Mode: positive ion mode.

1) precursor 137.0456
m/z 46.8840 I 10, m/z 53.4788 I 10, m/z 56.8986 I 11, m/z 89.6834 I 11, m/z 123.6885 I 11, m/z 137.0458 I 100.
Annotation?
Best ion formula, uncertain: C5H5N4O+. This scan alone may not settle the call. Observed at 19.8 min. Collision energy 50.

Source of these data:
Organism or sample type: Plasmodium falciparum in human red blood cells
Mass spectrometer: Thermo Orbitrap Exploris 240
Material: red blood cells
Health: infected
Strain: PfD7-GFP
Time: 12 h
Treatment: vehicle (DMSO)
This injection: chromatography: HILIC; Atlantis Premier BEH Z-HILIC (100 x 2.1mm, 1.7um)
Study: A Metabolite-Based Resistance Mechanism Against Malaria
